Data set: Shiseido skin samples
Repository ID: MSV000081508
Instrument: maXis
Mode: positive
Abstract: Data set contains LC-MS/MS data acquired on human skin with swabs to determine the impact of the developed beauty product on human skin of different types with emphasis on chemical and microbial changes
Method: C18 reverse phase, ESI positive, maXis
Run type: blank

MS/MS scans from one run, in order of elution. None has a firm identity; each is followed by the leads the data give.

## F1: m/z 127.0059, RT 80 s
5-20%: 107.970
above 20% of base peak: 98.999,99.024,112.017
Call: Ion formula probably C3H3N4S+. A better scan would help confirm this.

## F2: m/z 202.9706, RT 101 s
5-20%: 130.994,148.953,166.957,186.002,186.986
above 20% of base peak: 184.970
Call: Likely inorganic or metal-containing ion. A better scan would help confirm this. Estimated probability 0.69.

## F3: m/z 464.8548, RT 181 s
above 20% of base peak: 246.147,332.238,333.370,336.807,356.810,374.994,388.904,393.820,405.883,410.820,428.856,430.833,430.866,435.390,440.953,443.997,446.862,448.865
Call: Neutral losses: H2S to 430.866, 3 H2O to 410.820.

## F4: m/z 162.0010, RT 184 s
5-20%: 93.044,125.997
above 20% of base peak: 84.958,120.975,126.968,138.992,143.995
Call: Likely inorganic or metal-containing ion. A better scan would help confirm this. Estimated probability 0.67.

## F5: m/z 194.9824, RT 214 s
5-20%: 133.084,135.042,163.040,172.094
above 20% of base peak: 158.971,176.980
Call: Likely inorganic or metal-containing ion. Estimated probability 0.80.

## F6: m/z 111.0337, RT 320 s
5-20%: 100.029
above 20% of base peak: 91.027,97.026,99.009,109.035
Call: Neutral losses: HF to 91.027.

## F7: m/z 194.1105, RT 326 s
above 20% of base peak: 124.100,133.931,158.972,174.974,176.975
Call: Likely inorganic or metal-containing ion. A better scan would help confirm this. Estimated probability 0.61.

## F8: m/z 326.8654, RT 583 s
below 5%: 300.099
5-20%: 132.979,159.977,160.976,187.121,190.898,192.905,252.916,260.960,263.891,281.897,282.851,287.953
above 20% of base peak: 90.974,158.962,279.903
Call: Likely inorganic or metal-containing ion. A better scan would help confirm this. Estimated probability 0.65.
